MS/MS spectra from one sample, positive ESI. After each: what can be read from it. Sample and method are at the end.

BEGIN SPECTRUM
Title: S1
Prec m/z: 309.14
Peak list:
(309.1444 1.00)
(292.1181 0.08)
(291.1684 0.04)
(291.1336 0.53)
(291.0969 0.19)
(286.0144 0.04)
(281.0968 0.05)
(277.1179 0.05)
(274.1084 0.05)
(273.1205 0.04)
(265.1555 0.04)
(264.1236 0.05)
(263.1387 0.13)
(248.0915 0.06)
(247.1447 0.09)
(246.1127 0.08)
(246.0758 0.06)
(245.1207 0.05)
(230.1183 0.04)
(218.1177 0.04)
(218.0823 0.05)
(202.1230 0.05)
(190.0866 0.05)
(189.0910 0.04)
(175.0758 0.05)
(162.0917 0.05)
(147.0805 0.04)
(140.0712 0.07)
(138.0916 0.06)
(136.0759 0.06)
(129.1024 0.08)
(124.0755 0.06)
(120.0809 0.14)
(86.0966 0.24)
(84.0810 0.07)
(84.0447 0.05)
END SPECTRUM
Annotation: Small ions: 140.0712 C7H10NO2+, 138.0916 C8H12NO+, 136.0759 C8H10NO+, 129.1024 C6H13N2O+, 120.0809 C8H10N+, 86.0966 C5H12N+, 84.0810 C5H10N+, 84.0447 C4H6NO+. Commonly read as 120.0809 (phenylalanine immonium), 86.0966 (leucine or isoleucine immonium), though other structures fit. Observed at 3.0 min.

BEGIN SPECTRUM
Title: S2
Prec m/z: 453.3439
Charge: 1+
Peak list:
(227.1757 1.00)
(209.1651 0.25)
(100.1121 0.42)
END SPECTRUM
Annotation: Possibly a dimer of the ion at 227.1757. Small ions: 100.1121 C6H14N+. Observed at 2.9 min.

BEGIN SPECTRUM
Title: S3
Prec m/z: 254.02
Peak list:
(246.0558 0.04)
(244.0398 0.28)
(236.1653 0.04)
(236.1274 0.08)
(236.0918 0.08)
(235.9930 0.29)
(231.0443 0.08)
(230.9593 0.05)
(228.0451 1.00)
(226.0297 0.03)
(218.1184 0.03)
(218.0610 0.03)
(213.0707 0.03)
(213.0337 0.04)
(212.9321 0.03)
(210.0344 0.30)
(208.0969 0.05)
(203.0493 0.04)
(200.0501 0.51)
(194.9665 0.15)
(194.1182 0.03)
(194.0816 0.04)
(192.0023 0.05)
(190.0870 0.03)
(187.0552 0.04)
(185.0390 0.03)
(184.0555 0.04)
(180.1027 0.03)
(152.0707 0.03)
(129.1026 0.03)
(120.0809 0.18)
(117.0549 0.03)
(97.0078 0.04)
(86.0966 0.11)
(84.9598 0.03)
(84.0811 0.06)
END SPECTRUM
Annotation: No annotation. Observed at 3.0 min.

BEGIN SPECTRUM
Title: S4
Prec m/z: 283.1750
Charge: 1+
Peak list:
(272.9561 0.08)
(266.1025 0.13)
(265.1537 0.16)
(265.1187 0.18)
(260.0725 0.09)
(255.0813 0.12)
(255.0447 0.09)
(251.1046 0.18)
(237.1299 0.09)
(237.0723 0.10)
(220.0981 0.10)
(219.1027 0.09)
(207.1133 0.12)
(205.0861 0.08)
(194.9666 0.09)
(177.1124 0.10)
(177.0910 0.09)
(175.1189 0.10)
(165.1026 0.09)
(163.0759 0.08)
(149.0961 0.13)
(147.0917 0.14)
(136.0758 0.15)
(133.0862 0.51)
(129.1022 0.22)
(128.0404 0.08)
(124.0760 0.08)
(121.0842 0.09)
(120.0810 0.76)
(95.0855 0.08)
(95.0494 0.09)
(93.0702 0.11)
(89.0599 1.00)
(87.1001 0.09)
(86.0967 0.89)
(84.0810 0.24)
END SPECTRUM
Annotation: Small ions: 165.1026 C9H13N2O+, 147.0917 C9H11N2+, 136.0758 C8H10NO+, 133.0862 C6H13O3+, 129.1022 C6H13N2O+, 124.0760 C7H10NO+, 120.0810 C8H10N+, 89.0599 C4H9O2+, 86.0967 C5H12N+, 84.0810 C5H10N+. Commonly read as 136.0758 (tyrosine immonium), 133.0862 (polyethylene glycol unit), 120.0810 (phenylalanine immonium), though other structures fit. Observed at 2.9 min.

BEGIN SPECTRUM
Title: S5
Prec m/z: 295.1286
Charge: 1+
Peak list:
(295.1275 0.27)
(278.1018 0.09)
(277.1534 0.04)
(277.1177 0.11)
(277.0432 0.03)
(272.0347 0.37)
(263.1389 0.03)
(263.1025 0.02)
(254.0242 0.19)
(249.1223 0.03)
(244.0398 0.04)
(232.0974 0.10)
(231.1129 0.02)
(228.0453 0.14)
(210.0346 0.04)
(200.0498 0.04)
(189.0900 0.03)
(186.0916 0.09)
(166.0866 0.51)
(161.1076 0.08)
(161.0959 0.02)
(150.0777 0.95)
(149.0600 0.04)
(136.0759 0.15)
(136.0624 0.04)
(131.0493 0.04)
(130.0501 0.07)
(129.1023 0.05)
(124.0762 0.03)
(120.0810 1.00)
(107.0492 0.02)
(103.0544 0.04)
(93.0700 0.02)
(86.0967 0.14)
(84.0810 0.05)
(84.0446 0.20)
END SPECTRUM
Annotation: Small ions: 161.1076 C10H13N2+, 150.0777 C6H8N5+, 136.0759 C8H10NO+, 130.0501 C5H8NO3+, 129.1023 C6H13N2O+, 120.0810 C8H10N+, 86.0967 C5H12N+, 84.0446 C4H6NO+. Commonly read as 136.0759 (tyrosine immonium), 120.0810 (phenylalanine immonium), 84.0446 (glutamate or glutamine fragment), though other structures fit. Observed at 3.0 min.

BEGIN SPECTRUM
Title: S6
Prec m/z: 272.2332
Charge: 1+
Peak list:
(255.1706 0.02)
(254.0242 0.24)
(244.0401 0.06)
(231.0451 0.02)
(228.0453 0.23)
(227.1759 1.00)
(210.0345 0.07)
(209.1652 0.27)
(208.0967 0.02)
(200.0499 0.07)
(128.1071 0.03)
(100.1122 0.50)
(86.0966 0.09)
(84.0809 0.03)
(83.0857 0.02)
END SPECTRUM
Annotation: Small ions: 100.1122 C6H14N+, 86.0966 C5H12N+. Observed at 2.9 min.

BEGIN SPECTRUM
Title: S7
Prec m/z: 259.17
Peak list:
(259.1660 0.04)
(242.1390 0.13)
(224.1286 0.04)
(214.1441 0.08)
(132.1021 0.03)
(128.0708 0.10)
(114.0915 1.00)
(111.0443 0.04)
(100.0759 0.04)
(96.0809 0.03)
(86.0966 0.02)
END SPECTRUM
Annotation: Unknown. Observed at 3.0 min.

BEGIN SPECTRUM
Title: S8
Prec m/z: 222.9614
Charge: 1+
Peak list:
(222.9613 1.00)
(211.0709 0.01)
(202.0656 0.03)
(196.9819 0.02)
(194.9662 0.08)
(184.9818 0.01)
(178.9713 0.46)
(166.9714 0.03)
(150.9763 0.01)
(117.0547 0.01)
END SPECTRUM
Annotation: Reads as inorganic or metal-containing ion. Estimated probability 0.80. Observed at 2.8 min.

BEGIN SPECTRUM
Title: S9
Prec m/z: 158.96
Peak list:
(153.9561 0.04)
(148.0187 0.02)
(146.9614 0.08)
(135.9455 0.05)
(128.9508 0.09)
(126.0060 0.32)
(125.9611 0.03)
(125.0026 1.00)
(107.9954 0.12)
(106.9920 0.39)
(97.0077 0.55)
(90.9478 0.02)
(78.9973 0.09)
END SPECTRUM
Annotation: Reads as inorganic or metal-containing ion. A better scan would help confirm this. Estimated probability 0.76. Observed at 2.8 min.

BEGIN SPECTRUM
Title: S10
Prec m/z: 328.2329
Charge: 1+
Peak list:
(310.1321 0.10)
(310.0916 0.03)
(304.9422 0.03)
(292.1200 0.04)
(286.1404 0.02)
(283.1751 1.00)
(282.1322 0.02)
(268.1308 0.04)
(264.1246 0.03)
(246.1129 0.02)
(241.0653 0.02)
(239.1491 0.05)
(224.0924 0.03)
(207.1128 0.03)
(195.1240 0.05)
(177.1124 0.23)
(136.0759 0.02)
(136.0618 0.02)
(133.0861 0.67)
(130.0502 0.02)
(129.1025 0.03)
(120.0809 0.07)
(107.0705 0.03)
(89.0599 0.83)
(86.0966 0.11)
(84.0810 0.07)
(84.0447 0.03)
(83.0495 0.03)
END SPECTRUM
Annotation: Small ions: 120.0809 C8H10N+, 89.0599 C4H9O2+, 86.0966 C5H12N+, 84.0810 C5H10N+. Commonly read as 89.0599 (polyethylene glycol unit), though other structures fit. Observed at 2.8 min.

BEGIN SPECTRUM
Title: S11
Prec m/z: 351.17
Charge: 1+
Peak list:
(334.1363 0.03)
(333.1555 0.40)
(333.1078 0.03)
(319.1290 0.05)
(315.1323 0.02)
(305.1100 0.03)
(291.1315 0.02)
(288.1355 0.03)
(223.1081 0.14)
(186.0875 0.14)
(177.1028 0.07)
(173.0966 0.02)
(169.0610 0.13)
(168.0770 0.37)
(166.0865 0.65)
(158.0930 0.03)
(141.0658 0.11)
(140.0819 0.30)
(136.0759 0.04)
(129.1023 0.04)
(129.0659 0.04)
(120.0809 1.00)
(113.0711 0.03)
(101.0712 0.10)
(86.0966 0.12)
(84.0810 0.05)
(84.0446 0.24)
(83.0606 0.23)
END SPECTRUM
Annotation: Small ions: 169.0610 C7H9N2O3+, 141.0658 C6H9N2O2+, 140.0819 C6H10N3O+, 120.0809 C8H10N+, 101.0712 C4H9N2O+, 86.0966 C5H12N+, 84.0810 C5H10N+, 84.0446 C4H6NO+, 83.0606 C4H7N2+. Commonly read as 120.0809 (phenylalanine immonium), 84.0446 (glutamate or glutamine fragment), though other structures fit. Observed at 2.8 min.

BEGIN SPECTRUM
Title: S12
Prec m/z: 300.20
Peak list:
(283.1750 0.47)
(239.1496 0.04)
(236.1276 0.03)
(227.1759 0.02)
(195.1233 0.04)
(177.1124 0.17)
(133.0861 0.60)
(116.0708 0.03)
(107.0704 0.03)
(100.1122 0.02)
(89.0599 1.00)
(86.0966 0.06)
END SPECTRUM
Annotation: Small ions: 89.0599 C4H9O2+, 86.0966 C5H12N+. Commonly read as 89.0599 (polyethylene glycol unit), though other structures fit. Observed at 2.8 min.

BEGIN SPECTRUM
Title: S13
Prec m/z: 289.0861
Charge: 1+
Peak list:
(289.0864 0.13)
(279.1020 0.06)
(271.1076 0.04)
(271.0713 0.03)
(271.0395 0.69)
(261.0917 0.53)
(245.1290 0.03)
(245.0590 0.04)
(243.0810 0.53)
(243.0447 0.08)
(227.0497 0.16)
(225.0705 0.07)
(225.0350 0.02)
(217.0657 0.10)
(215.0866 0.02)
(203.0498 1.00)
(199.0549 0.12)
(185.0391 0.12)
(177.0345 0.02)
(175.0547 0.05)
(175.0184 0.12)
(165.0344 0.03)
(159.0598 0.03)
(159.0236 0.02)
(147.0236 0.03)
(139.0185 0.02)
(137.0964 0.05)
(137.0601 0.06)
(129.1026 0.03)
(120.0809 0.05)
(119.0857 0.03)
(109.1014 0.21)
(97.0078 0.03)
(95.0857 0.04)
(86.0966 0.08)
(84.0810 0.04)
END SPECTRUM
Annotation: Small ions: 137.0601 C8H9O2+, 109.1014 C8H13+, 86.0966 C5H12N+. Observed at 2.7 min.

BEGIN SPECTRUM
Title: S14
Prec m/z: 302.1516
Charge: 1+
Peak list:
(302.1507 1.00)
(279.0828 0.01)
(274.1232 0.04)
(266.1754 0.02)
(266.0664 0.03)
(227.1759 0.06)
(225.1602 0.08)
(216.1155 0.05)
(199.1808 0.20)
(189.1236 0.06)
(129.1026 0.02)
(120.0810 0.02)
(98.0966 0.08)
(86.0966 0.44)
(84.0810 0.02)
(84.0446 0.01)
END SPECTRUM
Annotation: Small ions: 98.0966 C6H12N+, 86.0966 C5H12N+, 84.0810 C5H10N+. Commonly read as 86.0966 (leucine or isoleucine immonium), though other structures fit. Observed at 3.0 min.

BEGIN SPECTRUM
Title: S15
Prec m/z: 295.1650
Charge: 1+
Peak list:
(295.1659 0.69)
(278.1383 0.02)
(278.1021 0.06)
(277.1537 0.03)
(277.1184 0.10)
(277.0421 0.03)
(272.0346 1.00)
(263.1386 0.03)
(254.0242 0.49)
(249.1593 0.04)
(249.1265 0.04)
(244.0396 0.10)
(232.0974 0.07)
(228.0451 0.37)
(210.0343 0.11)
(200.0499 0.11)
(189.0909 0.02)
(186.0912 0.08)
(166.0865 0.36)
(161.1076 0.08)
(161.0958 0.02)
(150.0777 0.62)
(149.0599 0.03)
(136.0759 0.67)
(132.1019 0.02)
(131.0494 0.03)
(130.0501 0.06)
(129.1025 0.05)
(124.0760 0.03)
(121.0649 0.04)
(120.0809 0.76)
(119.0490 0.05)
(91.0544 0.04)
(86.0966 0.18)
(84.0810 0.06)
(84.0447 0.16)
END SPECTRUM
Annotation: Small ions: 161.1076 C10H13N2+, 150.0777 C6H8N5+, 136.0759 C8H10NO+, 130.0501 C5H8NO3+, 129.1025 C6H13N2O+, 120.0809 C8H10N+, 86.0966 C5H12N+, 84.0810 C5H10N+, 84.0447 C4H6NO+. Commonly read as 136.0759 (tyrosine immonium), 120.0809 (phenylalanine immonium), 86.0966 (leucine or isoleucine immonium), though other structures fit. Observed at 3.0 min.

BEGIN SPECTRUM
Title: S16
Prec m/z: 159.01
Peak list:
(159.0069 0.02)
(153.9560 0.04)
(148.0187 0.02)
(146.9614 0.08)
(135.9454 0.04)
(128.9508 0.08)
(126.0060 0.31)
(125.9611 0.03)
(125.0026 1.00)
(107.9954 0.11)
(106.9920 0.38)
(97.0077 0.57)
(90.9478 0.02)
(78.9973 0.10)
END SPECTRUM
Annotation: Likely calcium adduct ion: CaC6H5N3+. Estimated probability 0.62. Observed at 3.0 min.

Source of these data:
Organism listed for the study: Pseudonitzschia
MS platform: Q-Exactive
Material: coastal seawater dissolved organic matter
Setting: coastal seawater site
Extract: unfiltered
Project: Pseudonitzschia Metabolomes
Tags: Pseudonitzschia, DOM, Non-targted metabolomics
